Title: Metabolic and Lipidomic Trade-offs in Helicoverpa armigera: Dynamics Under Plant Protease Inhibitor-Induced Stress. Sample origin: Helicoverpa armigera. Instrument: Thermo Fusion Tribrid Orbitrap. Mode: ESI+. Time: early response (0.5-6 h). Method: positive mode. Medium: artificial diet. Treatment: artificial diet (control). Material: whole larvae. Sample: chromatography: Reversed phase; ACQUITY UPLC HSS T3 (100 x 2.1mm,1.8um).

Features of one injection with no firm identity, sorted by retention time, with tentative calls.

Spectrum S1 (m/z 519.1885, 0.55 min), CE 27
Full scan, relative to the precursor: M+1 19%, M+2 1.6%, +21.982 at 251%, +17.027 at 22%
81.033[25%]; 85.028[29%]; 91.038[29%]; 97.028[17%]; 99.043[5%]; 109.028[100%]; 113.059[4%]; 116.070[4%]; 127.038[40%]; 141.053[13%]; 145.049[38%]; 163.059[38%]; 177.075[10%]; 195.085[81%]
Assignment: Fragments with one fitting formula: 145.049 C6H9O4+, 141.053 C7H9O3+, 127.038 C6H7O3+, 109.028 C6H5O2+, 99.043 C5H7O2+, 97.028 C5H5O2+, 91.038 C3H7O3+, 85.028 C4H5O2+, 81.033 C5H5O+. No formula scored well. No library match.

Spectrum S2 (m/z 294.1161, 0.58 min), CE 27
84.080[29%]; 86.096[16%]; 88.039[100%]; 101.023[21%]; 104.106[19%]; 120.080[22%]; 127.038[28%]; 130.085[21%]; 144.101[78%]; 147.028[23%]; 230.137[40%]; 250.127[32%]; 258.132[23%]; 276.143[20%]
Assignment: Fragments with one fitting formula: 147.028 C5H7O5+, 144.101 C7H14NO2+, 130.085 C6H12NO2+, 127.038 C6H7O3+, 120.080 C8H10N+, 104.106 C5H14NO+, 101.023 C4H5O3+, 88.039 C3H6NO2+, 86.096 C5H12N+, 84.080 C5H10N+. Often a marker: 120.080 (phenylalanine immonium), 104.106 (choline), 86.096 (leucine or isoleucine immonium); isomers are possible. No formula scored well. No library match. The spectrum may be mixed.

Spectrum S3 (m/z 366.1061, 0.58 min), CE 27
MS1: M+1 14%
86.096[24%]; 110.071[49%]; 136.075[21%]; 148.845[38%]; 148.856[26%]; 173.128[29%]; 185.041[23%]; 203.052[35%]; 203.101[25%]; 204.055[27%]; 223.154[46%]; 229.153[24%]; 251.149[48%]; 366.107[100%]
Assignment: Fragments with one fitting formula: 173.128 C8H17N2O2+, 136.075 C8H10NO+, 110.071 C5H8N3+, 86.096 C5H12N+. Often a marker: 136.075 (tyrosine immonium), 110.071 (histidine immonium), 86.096 (leucine or isoleucine immonium); isomers are possible. No formula scored well. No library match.

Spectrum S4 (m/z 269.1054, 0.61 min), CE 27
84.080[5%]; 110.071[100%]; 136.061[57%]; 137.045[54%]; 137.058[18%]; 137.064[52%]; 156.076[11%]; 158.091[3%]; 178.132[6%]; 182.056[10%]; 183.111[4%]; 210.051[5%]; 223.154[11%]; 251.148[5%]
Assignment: Fragments with one fitting formula: 156.076 C6H10N3O2+, 137.045 C5H5N4O+, 110.071 C5H8N3+, 84.080 C5H10N+. Often a marker: 110.071 (histidine immonium); isomers are possible. No formula scored well. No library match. The spectrum may be mixed.

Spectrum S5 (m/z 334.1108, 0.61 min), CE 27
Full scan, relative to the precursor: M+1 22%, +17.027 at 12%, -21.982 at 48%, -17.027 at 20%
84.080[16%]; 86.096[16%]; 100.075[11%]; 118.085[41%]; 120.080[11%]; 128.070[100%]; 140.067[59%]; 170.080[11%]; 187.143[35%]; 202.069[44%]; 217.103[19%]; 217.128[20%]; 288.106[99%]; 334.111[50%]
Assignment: Fragments with one fitting formula: 170.080 C8H12NO3+, 128.070 C6H10NO2+, 120.080 C8H10N+, 118.085 C5H12NO2+, 100.075 C5H10NO+, 86.096 C5H12N+, 84.080 C5H10N+. Often a marker: 84.080 (lysine or pipecolate immonium); isomers are possible. No formula scored well. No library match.

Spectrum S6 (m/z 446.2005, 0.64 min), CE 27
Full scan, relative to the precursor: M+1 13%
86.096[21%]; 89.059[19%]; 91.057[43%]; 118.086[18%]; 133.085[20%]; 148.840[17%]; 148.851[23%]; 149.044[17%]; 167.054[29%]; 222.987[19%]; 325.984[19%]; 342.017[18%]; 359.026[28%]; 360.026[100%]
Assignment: Fragments with one fitting formula: 149.044 C5H9O5+, 133.085 C6H13O3+, 118.086 C5H12NO2+, 89.059 C4H9O2+, 86.096 C5H12N+. Often a marker: 133.085 (polyethylene glycol unit), 89.059 (polyethylene glycol unit), 86.096 (leucine or isoleucine immonium); isomers are possible. No formula scored well. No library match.

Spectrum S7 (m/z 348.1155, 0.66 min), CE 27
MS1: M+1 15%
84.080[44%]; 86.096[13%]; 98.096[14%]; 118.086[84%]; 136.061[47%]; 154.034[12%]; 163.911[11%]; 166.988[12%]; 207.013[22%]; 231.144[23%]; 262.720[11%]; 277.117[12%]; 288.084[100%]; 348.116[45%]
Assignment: Fragments with one fitting formula: 136.061 C5H6N5+, 118.086 C5H12NO2+, 98.096 C6H12N+, 86.096 C5H12N+, 84.080 C5H10N+. Often a marker: 136.061 (protonated adenine), 84.080 (lysine or pipecolate immonium); isomers are possible. No formula scored well. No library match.

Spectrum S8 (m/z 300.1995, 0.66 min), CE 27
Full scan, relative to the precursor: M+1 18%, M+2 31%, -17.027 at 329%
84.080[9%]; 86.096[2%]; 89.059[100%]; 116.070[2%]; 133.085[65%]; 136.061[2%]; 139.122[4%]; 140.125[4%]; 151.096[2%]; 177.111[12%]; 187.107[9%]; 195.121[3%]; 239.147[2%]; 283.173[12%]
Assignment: Fragments with one fitting formula: 89.059 C4H9O2+, 84.080 C5H10N+. Often a marker: 89.059 (polyethylene glycol unit); isomers are possible. No formula scored well. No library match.

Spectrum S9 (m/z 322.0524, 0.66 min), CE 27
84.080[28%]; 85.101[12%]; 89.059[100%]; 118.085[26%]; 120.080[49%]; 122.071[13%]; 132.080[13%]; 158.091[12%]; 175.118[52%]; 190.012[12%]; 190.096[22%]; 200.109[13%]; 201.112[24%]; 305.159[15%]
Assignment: Fragments with one fitting formula: 158.091 C6H12N3O2+, 120.080 C8H10N+, 118.085 C5H12NO2+, 89.059 C4H9O2+, 85.101 C6H13+, 84.080 C5H10N+. Often a marker: 120.080 (phenylalanine immonium), 89.059 (polyethylene glycol unit), 84.080 (lysine or pipecolate immonium); isomers are possible. No formula scored well. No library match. The spectrum may be mixed.

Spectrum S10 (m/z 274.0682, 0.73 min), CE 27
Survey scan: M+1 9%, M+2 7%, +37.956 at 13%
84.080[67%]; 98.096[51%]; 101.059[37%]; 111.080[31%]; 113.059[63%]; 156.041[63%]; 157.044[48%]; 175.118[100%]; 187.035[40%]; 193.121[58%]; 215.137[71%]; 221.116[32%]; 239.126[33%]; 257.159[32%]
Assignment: Fragments with one fitting formula: 113.059 C6H9O2+, 111.080 C7H11O+, 101.059 C5H9O2+, 84.080 C5H10N+. Often a marker: 84.080 (lysine or pipecolate immonium); isomers are possible. No formula scored well. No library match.

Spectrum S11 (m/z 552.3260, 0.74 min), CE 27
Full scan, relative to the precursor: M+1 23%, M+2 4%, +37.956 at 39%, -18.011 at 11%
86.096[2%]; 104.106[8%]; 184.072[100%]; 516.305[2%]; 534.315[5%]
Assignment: Fragments with one fitting formula: 104.106 C5H14NO+. Tentative formulas, best first: C24H52NNaO9P+ 0.49. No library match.

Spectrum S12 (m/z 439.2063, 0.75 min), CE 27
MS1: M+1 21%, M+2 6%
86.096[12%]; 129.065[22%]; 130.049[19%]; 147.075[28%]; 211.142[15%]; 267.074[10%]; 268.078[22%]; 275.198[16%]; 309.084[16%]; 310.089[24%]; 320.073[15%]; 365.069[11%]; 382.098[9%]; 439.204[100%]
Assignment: Fragments with one fitting formula: 147.075 C5H11N2O3+, 130.049 C5H8NO3+, 129.065 C5H9N2O2+, 86.096 C5H12N+. Often a marker: 86.096 (leucine or isoleucine immonium); isomers are possible. No formula scored well. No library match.

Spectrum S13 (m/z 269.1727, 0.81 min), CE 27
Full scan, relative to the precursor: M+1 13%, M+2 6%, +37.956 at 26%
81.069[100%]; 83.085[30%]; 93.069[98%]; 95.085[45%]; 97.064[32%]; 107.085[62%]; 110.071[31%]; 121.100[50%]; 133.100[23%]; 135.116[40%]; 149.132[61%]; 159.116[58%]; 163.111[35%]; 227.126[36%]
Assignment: Fragments with one fitting formula: 163.111 C11H15O+, 149.132 C11H17+, 135.116 C10H15+, 133.100 C10H13+, 121.100 C9H13+, 110.071 C5H8N3+, 107.085 C8H11+, 97.064 C6H9O+, 95.085 C7H11+, 93.069 C7H9+, 83.085 C6H11+, 81.069 C6H9+. Often a marker: 110.071 (histidine immonium); isomers are possible. No formula scored well. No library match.

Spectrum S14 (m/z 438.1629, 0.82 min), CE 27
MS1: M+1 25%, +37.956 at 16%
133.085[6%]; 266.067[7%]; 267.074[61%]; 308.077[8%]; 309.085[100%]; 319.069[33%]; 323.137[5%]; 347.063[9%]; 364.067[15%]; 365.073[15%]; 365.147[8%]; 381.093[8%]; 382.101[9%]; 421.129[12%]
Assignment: Best ion formula, uncertain: C21H25N3NaO6+. Another ion of the same compound would help confirm this. Confidence 0.69.
Annotated peaks: m/z 365.147 C21H21N2O4+ (loss of H4NNaO2) | m/z 365.073 C17H14N2NaO6+ (loss of C4H11N) | m/z 323.137 C19H19N2O3+ | m/z 319.069 C18H11N2O4+ | m/z 309.085 C17H13N2O4+ | m/z 267.074 C15H11N2O3+

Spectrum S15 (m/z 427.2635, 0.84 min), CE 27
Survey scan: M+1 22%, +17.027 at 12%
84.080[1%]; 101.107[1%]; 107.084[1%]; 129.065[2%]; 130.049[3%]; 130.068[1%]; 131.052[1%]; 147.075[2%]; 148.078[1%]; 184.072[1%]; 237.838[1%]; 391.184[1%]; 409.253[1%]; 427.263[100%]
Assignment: Fragments with one fitting formula: 147.075 C5H11N2O3+, 130.049 C5H8NO3+, 129.065 C5H9N2O2+, 101.107 C5H13N2+, 84.080 C5H10N+. Often a marker: 84.080 (lysine or pipecolate immonium); isomers are possible. Tentative formulas, best first: C22H39N2O4S+ 0.41. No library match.

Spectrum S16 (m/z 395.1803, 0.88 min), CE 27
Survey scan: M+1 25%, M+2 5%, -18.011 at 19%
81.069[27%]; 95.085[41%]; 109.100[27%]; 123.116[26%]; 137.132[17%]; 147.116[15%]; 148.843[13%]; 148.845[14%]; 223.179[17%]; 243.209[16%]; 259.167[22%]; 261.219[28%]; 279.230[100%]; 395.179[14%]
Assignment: Fragments with one fitting formula: 147.116 C11H15+, 137.132 C10H17+, 123.116 C9H15+, 109.100 C8H13+, 95.085 C7H11+, 81.069 C6H9+. No formula scored well. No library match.

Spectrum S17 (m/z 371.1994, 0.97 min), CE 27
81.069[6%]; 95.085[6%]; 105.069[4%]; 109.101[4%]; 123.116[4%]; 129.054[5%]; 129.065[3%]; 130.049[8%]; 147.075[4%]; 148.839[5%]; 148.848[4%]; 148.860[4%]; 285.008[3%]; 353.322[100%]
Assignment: Fragments with one fitting formula: 130.049 C5H8NO3+, 95.085 C7H11+, 81.069 C6H9+. No formula scored well. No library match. The spectrum may be mixed.

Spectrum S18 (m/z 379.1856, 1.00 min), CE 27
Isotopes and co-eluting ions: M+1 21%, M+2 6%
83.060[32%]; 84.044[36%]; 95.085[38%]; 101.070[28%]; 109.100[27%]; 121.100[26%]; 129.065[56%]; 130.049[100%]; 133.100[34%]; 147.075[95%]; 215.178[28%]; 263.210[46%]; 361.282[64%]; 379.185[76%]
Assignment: Fragments with one fitting formula: 147.075 C5H11N2O3+, 133.100 C10H13+, 130.049 C5H8NO3+, 129.065 C5H9N2O2+, 109.100 C8H13+, 101.070 C4H9N2O+, 95.085 C7H11+, 84.044 C4H6NO+, 83.060 C4H7N2+. Often a marker: 84.044 (glutamate or glutamine fragment); isomers are possible. No formula scored well. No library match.

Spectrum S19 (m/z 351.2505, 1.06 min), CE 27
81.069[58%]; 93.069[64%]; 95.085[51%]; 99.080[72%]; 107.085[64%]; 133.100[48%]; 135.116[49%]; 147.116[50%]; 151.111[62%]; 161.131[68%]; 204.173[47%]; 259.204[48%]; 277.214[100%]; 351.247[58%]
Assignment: Fragments with one fitting formula: 161.131 C12H17+, 151.111 C10H15O+, 147.116 C11H15+, 135.116 C10H15+, 133.100 C10H13+, 107.085 C8H11+, 99.080 C6H11O+, 95.085 C7H11+, 93.069 C7H9+, 81.069 C6H9+. Tentative formulas, best first: C19H36NaO4+ 0.14. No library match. The spectrum may be mixed.

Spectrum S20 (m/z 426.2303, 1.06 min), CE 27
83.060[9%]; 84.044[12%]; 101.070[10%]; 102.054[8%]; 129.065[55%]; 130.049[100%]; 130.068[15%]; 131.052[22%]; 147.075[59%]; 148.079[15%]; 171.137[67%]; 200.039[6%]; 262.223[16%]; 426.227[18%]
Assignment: Fragments with one fitting formula: 171.137 C10H19O2+, 147.075 C5H11N2O3+, 130.049 C5H8NO3+, 129.065 C5H9N2O2+, 102.054 C4H8NO2+, 101.070 C4H9N2O+, 84.044 C4H6NO+, 83.060 C4H7N2+. No formula scored well. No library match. The spectrum may be mixed.

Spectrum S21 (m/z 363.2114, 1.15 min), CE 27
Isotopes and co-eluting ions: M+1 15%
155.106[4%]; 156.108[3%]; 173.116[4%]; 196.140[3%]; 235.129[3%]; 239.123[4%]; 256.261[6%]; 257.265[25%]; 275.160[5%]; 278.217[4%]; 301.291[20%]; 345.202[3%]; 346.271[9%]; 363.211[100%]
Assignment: Fragments with one fitting formula: 155.106 C9H15O2+. No formula scored well. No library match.

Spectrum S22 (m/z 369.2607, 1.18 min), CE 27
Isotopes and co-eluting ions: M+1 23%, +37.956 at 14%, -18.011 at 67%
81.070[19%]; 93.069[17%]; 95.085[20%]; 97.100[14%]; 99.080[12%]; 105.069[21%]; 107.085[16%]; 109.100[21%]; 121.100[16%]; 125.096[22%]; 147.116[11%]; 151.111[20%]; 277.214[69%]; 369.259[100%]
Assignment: Best ion formula, uncertain: C21H37O5+. Confidence 0.80.
Annotated peaks: m/z 369.259 precursor | m/z 277.214 C18H29O2+ (loss of C3H8O3) | m/z 151.111 C10H15O+ | m/z 147.116 C11H15+ | m/z 125.096 C8H13O+ | m/z 121.100 C9H13+ | m/z 109.100 C8H13+ | m/z 107.085 C8H11+ | m/z 105.069 C8H9+ | m/z 99.080 C6H11O+ | m/z 97.100 C7H13+ | m/z 95.085 C7H11+ | m/z 93.069 C7H9+ | m/z 81.070 C6H9+

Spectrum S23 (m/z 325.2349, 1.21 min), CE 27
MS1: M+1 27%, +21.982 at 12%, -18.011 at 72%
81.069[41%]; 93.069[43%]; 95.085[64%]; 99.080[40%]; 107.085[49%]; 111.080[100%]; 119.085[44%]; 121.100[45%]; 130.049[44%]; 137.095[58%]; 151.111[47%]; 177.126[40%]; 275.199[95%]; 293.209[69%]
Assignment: Fragments with one fitting formula: 151.111 C10H15O+, 137.095 C9H13O+, 121.100 C9H13+, 119.085 C9H11+, 111.080 C7H11O+, 107.085 C8H11+, 99.080 C6H11O+, 95.085 C7H11+, 93.069 C7H9+, 81.069 C6H9+. No formula scored well. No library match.

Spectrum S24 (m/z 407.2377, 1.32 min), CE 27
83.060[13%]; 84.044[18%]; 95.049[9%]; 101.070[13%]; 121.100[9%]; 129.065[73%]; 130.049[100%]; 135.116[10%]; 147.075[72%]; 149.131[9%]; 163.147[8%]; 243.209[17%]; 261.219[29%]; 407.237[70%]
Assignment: Fragments with one fitting formula: 163.147 C12H19+, 149.131 C11H17+, 147.075 C5H11N2O3+, 135.116 C10H15+, 130.049 C5H8NO3+, 129.065 C5H9N2O2+, 121.100 C9H13+, 101.070 C4H9N2O+, 95.049 C6H7O+, 84.044 C4H6NO+, 83.060 C4H7N2+. Often a marker: 84.044 (glutamate or glutamine fragment); isomers are possible. No formula scored well. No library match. The spectrum may be mixed.

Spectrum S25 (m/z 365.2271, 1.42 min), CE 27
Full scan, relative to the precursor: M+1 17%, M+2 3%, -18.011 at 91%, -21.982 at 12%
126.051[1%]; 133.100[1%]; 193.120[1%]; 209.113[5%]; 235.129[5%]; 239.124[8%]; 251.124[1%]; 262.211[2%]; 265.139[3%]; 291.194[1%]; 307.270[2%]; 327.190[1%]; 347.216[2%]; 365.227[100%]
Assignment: Best ion formula, uncertain: C19H34NaO5+. Confidence 0.55.
Annotated peaks: m/z 365.227 precursor | m/z 347.216 C19H32NaO4+ (loss of H2O) | m/z 291.194 C18H27O3+ (loss of CH7NaO2) | m/z 265.139 C13H22NaO4+ | m/z 251.124 C12H20NaO4+ | m/z 239.124 C11H20NaO4+ | m/z 235.129 C12H20NaO3+ | m/z 209.113 C10H18NaO3+ | m/z 193.120 C12H17O2+ | m/z 133.100 C10H13+

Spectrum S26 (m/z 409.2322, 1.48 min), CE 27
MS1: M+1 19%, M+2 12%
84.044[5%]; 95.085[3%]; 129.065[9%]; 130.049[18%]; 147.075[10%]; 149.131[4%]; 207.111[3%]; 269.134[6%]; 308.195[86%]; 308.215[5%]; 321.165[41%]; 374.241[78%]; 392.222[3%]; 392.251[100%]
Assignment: Fragments with one fitting formula: 147.075 C5H11N2O3+, 130.049 C5H8NO3+, 129.065 C5H9N2O2+. No formula scored well. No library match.

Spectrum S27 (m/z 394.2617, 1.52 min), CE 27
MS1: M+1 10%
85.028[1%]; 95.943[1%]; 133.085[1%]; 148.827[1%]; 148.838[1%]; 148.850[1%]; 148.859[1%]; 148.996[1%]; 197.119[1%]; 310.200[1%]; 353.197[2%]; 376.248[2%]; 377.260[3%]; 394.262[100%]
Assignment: Fragments with one fitting formula: 133.085 C6H13O3+, 85.028 C4H5O2+. Often a marker: 133.085 (polyethylene glycol unit); isomers are possible. No formula scored well. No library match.

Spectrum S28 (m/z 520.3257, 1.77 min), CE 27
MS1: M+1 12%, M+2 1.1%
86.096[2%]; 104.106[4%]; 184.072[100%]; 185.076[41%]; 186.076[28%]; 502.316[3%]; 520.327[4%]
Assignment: No formula scored well. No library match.

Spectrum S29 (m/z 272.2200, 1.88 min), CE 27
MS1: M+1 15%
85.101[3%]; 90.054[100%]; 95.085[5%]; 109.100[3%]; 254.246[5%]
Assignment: Fragments with one fitting formula: 95.085 C7H11+, 90.054 C3H8NO2+. No formula scored well. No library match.
